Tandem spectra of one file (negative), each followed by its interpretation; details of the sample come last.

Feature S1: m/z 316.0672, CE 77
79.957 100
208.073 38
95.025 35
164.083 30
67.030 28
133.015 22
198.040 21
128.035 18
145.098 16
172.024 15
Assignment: By mass alone: 128.035 C5H6NO3-, 95.025 C4H3N2O-, 67.030 C3H3N2-. The spectrum may be mixed. Elutes at 12.1 min.

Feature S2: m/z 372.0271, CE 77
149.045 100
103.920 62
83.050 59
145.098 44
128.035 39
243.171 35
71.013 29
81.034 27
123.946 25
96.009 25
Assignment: By mass alone: 149.045 C5H9O5-, 145.098 C6H13N2O2-, 128.035 C5H6NO3-, 96.009 C4H2NO2-, 83.050 C5H7O-, 81.034 C5H5O-, 71.013 C3H3O2-. The spectrum may be mixed. Elutes at 12.1 min.

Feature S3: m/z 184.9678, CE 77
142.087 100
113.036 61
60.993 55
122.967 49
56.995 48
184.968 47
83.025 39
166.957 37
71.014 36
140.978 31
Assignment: Neutral losses: H2O to 166.957, CO2 to 140.978. Elutes at 12.2 min.

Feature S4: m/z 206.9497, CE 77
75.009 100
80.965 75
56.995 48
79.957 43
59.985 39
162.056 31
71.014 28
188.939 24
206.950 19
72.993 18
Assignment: Neutral losses: H2O to 188.939. Elutes at 12.2 min.

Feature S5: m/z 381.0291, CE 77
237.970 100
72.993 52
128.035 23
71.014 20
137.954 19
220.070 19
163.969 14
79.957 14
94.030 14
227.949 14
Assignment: By mass alone: 128.035 C5H6NO3-, 94.030 C5H4NO-, 72.993 C2HO3-, 71.014 C3H3O2-. Elutes at 12.2 min.

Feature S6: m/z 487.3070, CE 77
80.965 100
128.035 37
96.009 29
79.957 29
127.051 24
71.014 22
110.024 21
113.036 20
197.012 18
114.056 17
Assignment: By mass alone: 128.035 C5H6NO3-, 127.051 C5H7N2O2-, 114.056 C5H8NO2-, 113.036 C4H5N2O2-, 110.024 C5H4NO2-, 96.009 C4H2NO2-, 71.014 C3H3O2-. Elutes at 12.2 min.

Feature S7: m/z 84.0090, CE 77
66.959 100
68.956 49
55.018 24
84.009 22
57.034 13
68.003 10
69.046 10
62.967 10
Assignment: No annotation. Elutes at 12.2 min.

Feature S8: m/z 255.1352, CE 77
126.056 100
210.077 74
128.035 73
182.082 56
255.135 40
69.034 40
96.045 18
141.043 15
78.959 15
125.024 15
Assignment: Neutral losses: C2H7N to 210.077. Ranked ion formulas (unconfirmed): C12H19N2O4- (86% of fragment height). Top candidate: [M-H]- of C12H20N2O4. Under C12H19N2O4-: fragment formulas: 210.077 C10H12NO4-, 182.082 C9H12NO3-, 128.035 C5H6NO3-, 126.056 C6H8NO2-, 125.024 C6H5O3-, 96.045 C5H6NO-, 69.034 C4H5O-. The spectrum may be mixed. Elutes at 12.2 min.

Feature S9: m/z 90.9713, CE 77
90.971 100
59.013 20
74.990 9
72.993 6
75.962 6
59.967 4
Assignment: No confident match or formula. Elutes at 12.3 min.

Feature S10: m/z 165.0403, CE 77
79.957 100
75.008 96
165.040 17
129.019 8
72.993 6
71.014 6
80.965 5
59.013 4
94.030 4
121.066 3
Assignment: Ion formula C5H9O6-; adduct and structure open. Elutes at 12.3 min.

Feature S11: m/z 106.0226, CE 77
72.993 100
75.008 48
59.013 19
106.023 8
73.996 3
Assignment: No annotation. Elutes at 12.3 min.

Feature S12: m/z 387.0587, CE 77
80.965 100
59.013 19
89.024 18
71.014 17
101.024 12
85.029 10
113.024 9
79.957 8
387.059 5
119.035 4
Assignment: Likely formula C12H20O12S ([M-H]-, ion C12H19O12S-). Elutes at 12.3 min.
Fragment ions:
- 59.013 C2H3O2-
- 71.014 C3H3O2-
- 80.965 HO3S-
- 85.029 C4H5O2-
- 89.024 C3H5O3-
- 101.024 C4H5O3-
- 113.024 C5H5O3-
- 119.035 C4H7O4-
- 387.059 C12H19O12S- (precursor)

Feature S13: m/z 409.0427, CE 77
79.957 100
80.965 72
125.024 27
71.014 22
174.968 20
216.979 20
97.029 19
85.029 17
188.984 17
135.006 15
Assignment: Likely formula C12H20O12S ([M+Na-2H]-, ion C12H18NaO12S-). This ion alone may not settle the call. Elutes at 12.3 min.
Fragment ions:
- 71.014 C3H3O2-
- 80.965 HO3S-
- 85.029 C4H5O2-
- 97.029 C5H5O2-
- 125.024 C6H5O3-
- 135.006 C5H4NaO3-
- 174.968 C3H4NaO5S-
- 188.984 C4H6NaO5S-
- 216.979 C5H6NaO6S- loss of C7H12O6

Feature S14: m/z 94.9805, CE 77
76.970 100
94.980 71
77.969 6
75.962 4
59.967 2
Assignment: Reads as inorganic or metal-containing ion. A better scan would help confirm this. Elutes at 12.4 min.

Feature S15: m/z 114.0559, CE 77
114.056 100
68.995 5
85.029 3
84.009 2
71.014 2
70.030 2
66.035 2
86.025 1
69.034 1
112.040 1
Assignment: Likely formula C5H9NO2 ([M-H]-, ion C5H8NO2-). Elutes at 12.4 min.
Candidates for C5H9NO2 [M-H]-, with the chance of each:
- Proline, O=C(O)C1CCCN1, p=37%
- not listed, p=63%
Fragment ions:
- 66.035 C4H4N- loss of CH4O2
- 69.034 C4H5O- loss of CH3NO
- 70.030 C3H4NO- loss of C2H4O
- 71.014 C3H3O2- loss of C2H5N
- 84.009 C3H2NO2- loss of C2H6
- 85.029 C4H5O2- loss of CH3N
- 86.025 C3H4NO2- loss of C2H4
- 114.056 C5H8NO2- (precursor)

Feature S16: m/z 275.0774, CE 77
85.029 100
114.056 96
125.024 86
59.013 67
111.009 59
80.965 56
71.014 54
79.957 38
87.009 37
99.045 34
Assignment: Ion formula probably C11H15O8-. This ion alone may not settle the call. Elutes at 12.4 min.
Fragment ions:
- 59.013 C2H3O2-
- 71.014 C3H3O2-
- 85.029 C4H5O2- loss of C7H10O6
- 87.009 C3H3O3- loss of C8H12O5
- 99.045 C5H7O2- loss of C6H8O6
- 111.009 C5H3O3- loss of C6H12O5
- 125.024 C6H5O3- loss of C5H10O5

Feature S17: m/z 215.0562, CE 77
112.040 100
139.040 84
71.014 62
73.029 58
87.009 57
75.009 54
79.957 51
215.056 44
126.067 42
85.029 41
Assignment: Ion formula C9H11O6-; adduct and structure open. Elutes at 12.4 min.
Fragment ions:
- 71.014 C3H3O2- loss of C6H8O4
- 73.029 C3H5O2- loss of C6H6O4
- 75.009 C2H3O3- loss of C7H8O3
- 85.029 C4H5O2- loss of C5H6O4
- 87.009 C3H3O3- loss of C6H8O3
- 139.040 C7H7O3- loss of C2H4O3
- 215.056 C9H11O6- (precursor)

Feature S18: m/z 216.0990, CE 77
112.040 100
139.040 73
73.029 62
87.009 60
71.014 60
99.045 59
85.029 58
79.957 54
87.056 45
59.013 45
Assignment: Ion formula probably C8H14N3O4-. Elutes at 12.4 min.
Fragment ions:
- 59.013 C2H3O2- loss of C6H11N3O2
- 71.014 C3H3O2- loss of C5H11N3O2
- 73.029 C3H5O2- loss of C5H9N3O2
- 85.029 C4H5O2- loss of C4H9N3O2
- 87.009 C3H3O3- loss of C5H11N3O
- 87.056 C3H7N2O- loss of C5H7NO3
- 99.045 C5H7O2- loss of C3H7N3O2
- 112.040 C5H6NO2- loss of C3H8N2O2
- 139.040 C7H7O3- loss of CH7N3O

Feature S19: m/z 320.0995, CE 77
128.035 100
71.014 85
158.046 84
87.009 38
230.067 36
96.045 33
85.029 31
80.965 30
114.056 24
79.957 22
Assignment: Ranked ion formulas (unconfirmed): C13H22NO4S2- (94% of fragment height); C12H18NO9- (84% of fragment height). Top candidate: [M-H]- of C13H23NO4S2. Under C13H22NO4S2-: fragments: 230.067 C10H16NOS2-, 158.046 C6H8NO4-, 128.035 C5H6NO3-, 114.056 C5H8NO2-, 96.045 C5H6NO-, 87.009 C3H3O3-, 85.029 C4H5O2-, 80.965 HO3S-, 71.014 C3H3O2-. Elutes at 12.4 min.

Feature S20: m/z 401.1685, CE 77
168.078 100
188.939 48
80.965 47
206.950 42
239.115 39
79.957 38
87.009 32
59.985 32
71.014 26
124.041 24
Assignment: Neutral losses: C6H10O5 to 239.115. By mass alone: 168.078 C7H10N3O2-, 124.041 C6H6NO2-, 87.009 C3H3O3-, 71.014 C3H3O2-. The spectrum may be mixed. Elutes at 12.4 min.

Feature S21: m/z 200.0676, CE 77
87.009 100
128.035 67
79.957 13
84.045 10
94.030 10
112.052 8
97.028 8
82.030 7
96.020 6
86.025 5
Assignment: Ion formula probably C7H10N3O4-. Elutes at 12.5 min.
Fragment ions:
- 82.030 C4H4NO- loss of C3H6N2O3
- 84.045 C4H6NO- loss of C3H4N2O3
- 86.025 C3H4NO2- loss of C4H6N2O2
- 87.009 C3H3O3- loss of C4H7N3O
- 94.030 C5H4NO- loss of C2H6N2O3
- 96.020 C3H2N3O- loss of C4H8O3
- 112.052 C4H6N3O- loss of C3H4O3
- 128.035 C5H6NO3- loss of C2H4N2O

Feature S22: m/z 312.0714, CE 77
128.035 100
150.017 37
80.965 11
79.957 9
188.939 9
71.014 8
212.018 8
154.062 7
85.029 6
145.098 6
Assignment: Ion formula probably C11H15NNaO8-. This ion alone may not settle the call. Elutes at 12.5 min.
Fragment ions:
- 71.014 C3H3O2-
- 85.029 C4H5O2-
- 128.035 C5H6NO3- loss of C6H9NaO5
- 150.017 C5H5NNaO3- loss of C6H10O5
- 212.018 C6H7NNaO6- loss of C5H8O2

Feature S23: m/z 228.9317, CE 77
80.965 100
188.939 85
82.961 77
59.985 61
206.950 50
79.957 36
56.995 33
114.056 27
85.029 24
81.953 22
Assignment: No annotation. The spectrum may be mixed. Elutes at 12.6 min.

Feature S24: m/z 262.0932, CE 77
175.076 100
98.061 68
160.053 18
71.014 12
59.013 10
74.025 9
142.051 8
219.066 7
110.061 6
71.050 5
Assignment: By mass alone: 142.051 C6H8NO3-, 110.061 C6H8NO-, 98.061 C5H8NO-, 74.025 C2H4NO2-, 71.050 C4H7O-, 71.014 C3H3O2-, 59.013 C2H3O2-. Elutes at 12.6 min.

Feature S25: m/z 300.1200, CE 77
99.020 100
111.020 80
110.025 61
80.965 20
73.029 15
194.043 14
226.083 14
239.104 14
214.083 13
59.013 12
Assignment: Ion formula probably C12H18N3O6-. Elutes at 12.6 min.
Fragment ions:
- 59.013 C2H3O2-
- 73.029 C3H5O2-
- 99.020 C3H3N2O2-
- 110.025 C5H4NO2- loss of C7H14N2O4
- 111.020 C4H3N2O2- loss of C8H15NO4
- 214.083 C8H12N3O4- loss of C4H6O2
- 226.083 C9H12N3O4- loss of C3H6O2
- 239.104 C11H15N2O4- loss of CH3NO2

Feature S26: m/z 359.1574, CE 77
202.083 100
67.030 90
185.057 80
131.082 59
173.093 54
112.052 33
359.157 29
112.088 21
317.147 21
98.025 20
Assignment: Neutral losses: C2H2O to 317.147. Ranked ion formulas (unconfirmed): C14H23N4O7- (100% of fragment height). Top candidate: [M-H]- of C14H24N4O7. Under C14H23N4O7-: fragment formulas: 317.147 C12H21N4O6-, 202.083 C7H12N3O4-, 185.057 C7H9N2O4-, 173.093 C7H13N2O3-, 131.082 C5H11N2O2-, 112.088 C5H10N3-, 112.052 C4H6N3O-, 98.025 C4H4NO2-, 67.030 C3H3N2-. Elutes at 12.6 min.

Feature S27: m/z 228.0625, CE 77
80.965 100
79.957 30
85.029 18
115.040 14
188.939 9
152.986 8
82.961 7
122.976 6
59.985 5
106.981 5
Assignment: By mass alone: 115.040 C5H7O3-, 85.029 C4H5O2-. The spectrum may be mixed. Elutes at 12.6 min.

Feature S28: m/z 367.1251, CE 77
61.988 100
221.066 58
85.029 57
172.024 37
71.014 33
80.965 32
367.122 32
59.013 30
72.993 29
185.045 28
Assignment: Neutral losses: C6H10O4 to 221.066. By mass alone: 85.029 C4H5O2-, 72.993 C2HO3-, 71.014 C3H3O2-, 59.013 C2H3O2-. Ranked ion formulas (unconfirmed): C15H19N4O7- (90% of fragment height). Elutes at 12.6 min.

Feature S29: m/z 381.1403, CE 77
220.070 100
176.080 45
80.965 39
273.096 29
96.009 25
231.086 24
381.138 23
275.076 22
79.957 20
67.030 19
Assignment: By mass alone: 96.009 C4H2NO2-, 67.030 C3H3N2-. Elutes at 12.6 min.

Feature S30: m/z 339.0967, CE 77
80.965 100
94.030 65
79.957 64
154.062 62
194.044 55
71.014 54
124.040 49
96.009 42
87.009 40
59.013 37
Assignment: By mass alone: 154.062 C6H8N3O2-, 124.040 C6H6NO2-, 96.009 C4H2NO2-, 94.030 C5H4NO-, 87.009 C3H3O3-, 71.014 C3H3O2-, 59.013 C2H3O2-. Elutes at 12.6 min.

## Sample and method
Study organism: Mus musculus
MS platform: Thermo Q Exactive Orbitrap
Preparation in this study: Stool homogenized in 50% acetonitrile, extracted with cold methanol containing labelled internal standards; 10 uL injected on HILIC (ZIC-pHILIC) LC-MS, Q Exactive Orbitrap, full scan with polarity switching, 85-1275 m/z; IDEOM processing.
This injection: material: Feces; chromatography: HILIC; Merck SeQuant ZIC-pHILIC (150 x 2.1mm,5um)
Data set: Human to mouse microbiota transfer model demonstrates disease-modifying effects of the short-chain fatty acid biotherapy modified microbiota
